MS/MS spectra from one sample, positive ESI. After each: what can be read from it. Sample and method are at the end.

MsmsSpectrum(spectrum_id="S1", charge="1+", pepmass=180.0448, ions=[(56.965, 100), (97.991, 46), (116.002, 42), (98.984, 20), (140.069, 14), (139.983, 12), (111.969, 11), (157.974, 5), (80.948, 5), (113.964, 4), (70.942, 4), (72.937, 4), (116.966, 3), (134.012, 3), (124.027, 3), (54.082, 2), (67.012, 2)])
Likely calcium adduct ion: CaC6H10N3O+. It comes off at 0.1 min.

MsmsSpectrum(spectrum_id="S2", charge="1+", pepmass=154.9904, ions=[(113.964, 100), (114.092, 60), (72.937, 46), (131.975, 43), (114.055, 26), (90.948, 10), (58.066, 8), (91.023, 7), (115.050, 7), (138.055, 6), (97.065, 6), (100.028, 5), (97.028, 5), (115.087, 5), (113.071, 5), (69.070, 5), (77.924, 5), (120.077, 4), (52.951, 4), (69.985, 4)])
Likely iron adduct ion: FeC4H7N2O+. It comes off at 0.2 min.

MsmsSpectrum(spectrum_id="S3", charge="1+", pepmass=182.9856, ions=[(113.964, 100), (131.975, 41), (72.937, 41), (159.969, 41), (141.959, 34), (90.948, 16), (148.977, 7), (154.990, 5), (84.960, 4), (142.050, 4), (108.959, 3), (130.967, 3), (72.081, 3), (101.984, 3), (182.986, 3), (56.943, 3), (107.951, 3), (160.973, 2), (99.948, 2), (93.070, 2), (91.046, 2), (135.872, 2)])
Reads as inorganic or metal-containing ion. It comes off at 0.2 min.

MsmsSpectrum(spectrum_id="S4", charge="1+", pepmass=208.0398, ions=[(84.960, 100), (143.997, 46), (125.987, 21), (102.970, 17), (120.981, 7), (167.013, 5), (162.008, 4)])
Likely calcium adduct ion: CaC7H10N3O2+. It comes off at 0.2 min.

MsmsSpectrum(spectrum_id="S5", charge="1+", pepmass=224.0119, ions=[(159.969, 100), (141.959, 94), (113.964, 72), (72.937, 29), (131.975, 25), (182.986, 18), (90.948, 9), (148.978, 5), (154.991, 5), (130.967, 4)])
Reads as inorganic or metal-containing ion. It comes off at 0.2 min.

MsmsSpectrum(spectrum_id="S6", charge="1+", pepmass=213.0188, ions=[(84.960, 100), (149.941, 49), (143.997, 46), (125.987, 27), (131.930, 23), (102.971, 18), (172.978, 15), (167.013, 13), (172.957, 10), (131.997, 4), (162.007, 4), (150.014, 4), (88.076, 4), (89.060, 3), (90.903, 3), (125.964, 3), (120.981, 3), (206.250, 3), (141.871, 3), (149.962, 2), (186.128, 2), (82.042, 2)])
Reads as inorganic or metal-containing ion. It comes off at 0.3 min.

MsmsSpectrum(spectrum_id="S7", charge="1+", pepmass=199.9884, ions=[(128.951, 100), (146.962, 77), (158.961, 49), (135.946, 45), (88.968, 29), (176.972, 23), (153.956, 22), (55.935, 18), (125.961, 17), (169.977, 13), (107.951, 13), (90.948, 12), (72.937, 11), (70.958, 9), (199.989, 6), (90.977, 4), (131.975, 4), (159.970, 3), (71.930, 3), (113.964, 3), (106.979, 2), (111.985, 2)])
Reads as inorganic or metal-containing ion. It comes off at 0.3 min.

MsmsSpectrum(spectrum_id="S8", charge="1+", pepmass=114.0916, ions=[(114.092, 100, "C6H12NO+ precursor"), (74.097, 84), (71.029, 79), (74.060, 65, "C3H8NO+"), (80.035, 29), (72.081, 21, "C4H10N+"), (70.065, 11, "C4H8N+"), (91.057, 11), (96.081, 9, "C6H10N+"), (69.070, 8, "C5H9+"), (73.065, 5, "C4H9O+"), (56.050, 5, "C3H6N+"), (72.028, 4), (86.060, 3), (79.054, 3), (59.037, 3), (81.033, 3), (73.047, 3), (72.045, 3), (55.018, 3), (94.045, 3), (111.871, 2)])
Ion C6H12NO+, likely [M+H]+ of C6H11NO; structure open. It comes off at 0.3 min.

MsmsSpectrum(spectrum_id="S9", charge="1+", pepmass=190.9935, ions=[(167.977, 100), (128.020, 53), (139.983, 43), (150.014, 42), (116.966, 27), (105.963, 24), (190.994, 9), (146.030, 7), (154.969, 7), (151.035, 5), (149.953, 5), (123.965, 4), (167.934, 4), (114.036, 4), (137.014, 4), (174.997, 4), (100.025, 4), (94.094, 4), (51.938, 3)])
Reads as inorganic or metal-containing ion. It comes off at 0.3 min.

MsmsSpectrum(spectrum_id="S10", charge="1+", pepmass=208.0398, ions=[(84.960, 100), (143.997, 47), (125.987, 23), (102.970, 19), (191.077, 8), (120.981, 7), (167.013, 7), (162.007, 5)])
Likely calcium adduct ion: CaC7H10N3O2+. It comes off at 0.4 min.

MsmsSpectrum(spectrum_id="S11", charge="1+", pepmass=361.1720, ions=[(72.081, 100, "C4H10N+"), (227.066, 53, "C9H11N2O5+"), (147.113, 51, "C6H15N2O2+"), (133.061, 46, "C4H9N2O3+"), (118.086, 40, "C5H12NO2+"), (244.093, 33, "C9H14N3O5+"), (209.056, 32), (201.124, 31, "C9H17N2O3+"), (130.087, 22, "C6H12NO2+"), (229.119, 19, "C10H17N2O4+"), (226.082, 9, "C9H12N3O4+"), (84.081, 8, "C5H10N+"), (84.044, 8, "C4H6NO+"), (129.103, 8, "C6H13N2O+"), (86.096, 7, "C5H12N+"), (228.069, 7), (181.061, 7, "C8H9N2O3+"), (102.055, 6, "C4H8NO2+"), (199.072, 6, "C8H11N2O4+"), (87.100, 5), (237.072, 5, "C7H13N2O7+"), (187.783, 5)])
[M+H]+ of C14H24N4O7; a weak lead is Val-Glu-Asn, CC(C)C(N)C(=O)NC(CCC(=O)O)C(=O)NC(CC(N)=O)C(=O)O or something close to it. It comes off at 0.5 min.
Structure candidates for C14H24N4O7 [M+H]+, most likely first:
0.15 Val-Glu-Asn, CC(C)C(N)C(=O)NC(CCC(=O)O)C(=O)NC(CC(N)=O)C(=O)O
0.85 other

MsmsSpectrum(spectrum_id="S12", charge="1+", pepmass=347.1928, ions=[(86.097, 100, "C5H12N+"), (216.098, 23, "C8H14N3O4+"), (217.082, 23, "C8H13N2O5+"), (228.134, 20, "C10H18N3O3+"), (130.050, 12, "C5H8NO3+"), (234.109, 12, "C8H16N3O5+"), (329.182, 10, "C14H25N4O5+"), (183.113, 9, "C9H15N2O2+"), (87.055, 7, "C3H7N2O+"), (211.108, 7, "C10H15N2O3+"), (199.072, 5, "C8H11N2O4+"), (330.166, 5, "C14H24N3O6+"), (87.100, 5), (120.066, 5, "C4H10NO3+"), (106.050, 5, "C3H8NO3+"), (200.140, 4, "C9H18N3O2+"), (215.139, 4, "C10H19N2O3+"), (69.070, 3), (74.060, 3), (229.138, 3), (197.129, 3), (102.055, 3)])
[M+H]+ of C14H26N4O6; a weak lead is Ile-Asn-Thr, CCC(C)C(N)C(=O)NC(CC(N)=O)C(=O)NC(C(=O)O)C(C)O or something close to it. Likely class: Polypeptides. It comes off at 0.9 min.
Structure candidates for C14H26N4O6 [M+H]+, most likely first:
0.42 Ile-Asn-Thr, CCC(C)C(N)C(=O)NC(CC(N)=O)C(=O)NC(C(=O)O)C(C)O
0.07 Leu-Asn-Thr, CC(C)CC(N)C(=O)NC(CC(N)=O)C(=O)NC(C(=O)O)C(C)O
0.51 other

MsmsSpectrum(spectrum_id="S13", charge="1+", pepmass=334.1605, ions=[(217.082, 100, "C8H13N2O5+"), (171.077, 72, "C7H11N2O3+"), (189.088, 57, "C7H13N2O4+"), (74.060, 54, "C3H8NO+"), (72.081, 37, "C4H10N+"), (201.124, 37, "C9H17N2O3+"), (129.066, 33, "C5H9N2O2+"), (118.086, 30, "C5H12NO2+"), (233.113, 22, "C9H17N2O5+"), (86.097, 20, "C5H12N+"), (145.098, 18, "C6H13N2O2+"), (187.108, 16, "C8H15N2O3+"), (173.129, 14, "C8H17N2O2+"), (159.113, 8, "C7H15N2O2+"), (129.103, 8, "C6H13N2O+"), (70.065, 7, "C4H8N+"), (84.081, 7, "C5H10N+"), (84.045, 6, "C4H6NO+"), (101.071, 6, "C4H9N2O+"), (199.072, 6, "C8H11N2O4+"), (243.134, 6, "C11H19N2O4+"), (102.055, 6, "C4H8NO2+")])
[M+H]+ of C13H23N3O7; a weak lead is Thr-Asp-Val, CC(C)C(NC(=O)C(CC(=O)O)NC(=O)C(N)C(C)O)C(=O)O or something close to it. Likely class: Carboxylic acids and derivatives. It comes off at 0.9 min.
Structure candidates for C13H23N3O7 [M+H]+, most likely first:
0.38 Thr-Asp-Val, CC(C)C(NC(=O)C(CC(=O)O)NC(=O)C(N)C(C)O)C(=O)O
0.62 other

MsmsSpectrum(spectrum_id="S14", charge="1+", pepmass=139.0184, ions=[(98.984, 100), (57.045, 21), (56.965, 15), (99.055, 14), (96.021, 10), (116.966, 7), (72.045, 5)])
Fragments with one fitting formula: 57.045 C2H5N2+. It comes off at 1.0 min.

MsmsSpectrum(spectrum_id="S15", charge="1+", pepmass=233.1498, ions=[(74.060, 100, "C3H8NO+"), (86.097, 55, "C5H12N+"), (132.102, 32, "C6H14NO2+"), (187.145, 29, "C9H19N2O2+"), (156.077, 20), (233.150, 19, "C10H21N2O4+ precursor"), (215.139, 9, "C10H19N2O3+"), (110.072, 9), (56.050, 7, "C3H6N+"), (72.081, 4, "C4H10N+"), (120.081, 3), (70.065, 3), (84.045, 2), (101.071, 2), (129.103, 2), (188.148, 2)])
Ion C10H21N2O4+, likely [M+H]+ of C10H20N2O4; structure open. Likely class: Carboxylic acids and derivatives. It comes off at 1.1 min.
Structure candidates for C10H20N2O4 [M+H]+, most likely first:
0.30 Threonylleucine, CC(C)CC(NC(=O)C(N)C(C)O)C(=O)O
0.10 Thr-Ile, CCC(C)C(NC(=O)C(N)C(C)O)C(=O)O
0.60 other

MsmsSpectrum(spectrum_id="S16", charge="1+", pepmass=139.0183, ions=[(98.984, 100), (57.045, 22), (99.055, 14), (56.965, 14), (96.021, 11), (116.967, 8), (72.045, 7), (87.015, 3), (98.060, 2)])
Fragments with one fitting formula: 57.045 C2H5N2+. It comes off at 1.2 min.

MsmsSpectrum(spectrum_id="S17", charge="1+", pepmass=254.1613, ions=[(254.161, 100, "C11H20N5O2+ precursor"), (195.113, 90, "C10H15N2O2+"), (143.997, 30), (84.960, 27), (125.987, 17), (194.130, 9, "C10H16N3O+"), (70.065, 8, "C4H8N+"), (196.117, 8), (86.097, 7, "C5H12N+"), (110.072, 6, "C5H8N3+"), (115.938, 4)])
Tentative composition C11H20N5O2+. It comes off at 1.2 min.
Structure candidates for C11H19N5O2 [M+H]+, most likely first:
0.41 Verpacamide A, NC(N)=NCCCC1NC(=O)C2CCCN2C1=O
0.59 other

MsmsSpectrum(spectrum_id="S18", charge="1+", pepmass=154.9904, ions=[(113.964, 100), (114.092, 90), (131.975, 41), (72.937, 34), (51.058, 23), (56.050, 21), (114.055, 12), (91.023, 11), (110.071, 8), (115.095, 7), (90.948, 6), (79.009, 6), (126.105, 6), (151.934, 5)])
Likely iron adduct ion: FeC4H7N2O+. It comes off at 1.2 min.

MsmsSpectrum(spectrum_id="S19", charge="1+", pepmass=463.2030, ions=[(245.077, 100, "C9H13N2O6+"), (86.096, 95, "C5H12N+"), (217.082, 42, "C8H13N2O5+"), (219.134, 28, "C9H19N2O4+"), (84.045, 10, "C4H6NO+"), (134.045, 9, "C4H8NO4+"), (127.087, 9, "C6H11N2O+"), (371.666, 8), (292.066, 7, "C10H14NO9+"), (144.954, 7), (353.255, 7), (203.085, 7, "C16H11+"), (193.997, 7), (235.039, 7), (175.090, 7), (358.161, 7, "C15H24N3O7+"), (77.037, 6), (201.124, 6, "C9H17N2O3+"), (160.879, 6), (163.122, 6), (137.000, 6), (156.861, 6)])
Ion C18H31N4O10+, likely [M+H]+ of C18H30N4O10; structure open. Likely class: Polypeptides. This scan alone may not settle the call. It comes off at 1.3 min.

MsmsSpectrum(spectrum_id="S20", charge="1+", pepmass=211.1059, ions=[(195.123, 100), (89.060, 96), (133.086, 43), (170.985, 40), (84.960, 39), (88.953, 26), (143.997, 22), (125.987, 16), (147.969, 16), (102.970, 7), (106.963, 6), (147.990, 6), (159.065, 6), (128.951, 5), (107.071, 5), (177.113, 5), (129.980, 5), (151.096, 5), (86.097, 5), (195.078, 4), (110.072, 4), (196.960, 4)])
Ion formula C8H16N2NaO3+; adduct and structure open. Another ion of the same compound would help confirm this. Much of the strong signal is not assigned to this ion. It comes off at 1.3 min.

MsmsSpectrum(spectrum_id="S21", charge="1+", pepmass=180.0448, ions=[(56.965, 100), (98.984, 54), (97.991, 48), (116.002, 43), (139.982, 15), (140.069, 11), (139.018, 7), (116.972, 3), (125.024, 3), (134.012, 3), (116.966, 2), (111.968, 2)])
Likely calcium adduct ion: CaC6H10N3O+. It comes off at 1.3 min.

MsmsSpectrum(spectrum_id="S22", charge="1+", pepmass=320.1817, ions=[(173.129, 100, "C8H17N2O2+"), (86.097, 32, "C5H12N+"), (201.124, 20, "C9H17N2O3+"), (120.066, 13, "C4H10NO3+"), (87.055, 10, "C3H7N2O+"), (70.065, 9, "C4H8N+"), (302.172, 9, "C13H24N3O5+"), (174.132, 8), (128.107, 5, "C7H14NO+"), (60.045, 4), (187.144, 3), (215.139, 3), (74.060, 2)])
Ion C13H26N3O6+, likely [M+H]+ of C13H25N3O6; structure open. Likely class: Polypeptides. It comes off at 1.3 min.
Structure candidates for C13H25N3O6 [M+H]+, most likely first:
0.30 Ser-Ile-Thr, CCC(C)C(NC(=O)C(N)CO)C(=O)NC(C(=O)O)C(C)O
0.07 Ser-Leu-Thr, CC(C)CC(NC(=O)C(N)CO)C(=O)NC(C(=O)O)C(C)O
0.63 other

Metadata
Source: Staphylococcus aureus
Acquired on: Q Exactive
Preparation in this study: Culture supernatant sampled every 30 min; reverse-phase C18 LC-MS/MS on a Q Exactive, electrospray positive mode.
Material: culture supernatant
Time: 120 min
Strain: USA300
Method: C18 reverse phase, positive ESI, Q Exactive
Medium: cation-adjusted Mueller-Hinton broth
Data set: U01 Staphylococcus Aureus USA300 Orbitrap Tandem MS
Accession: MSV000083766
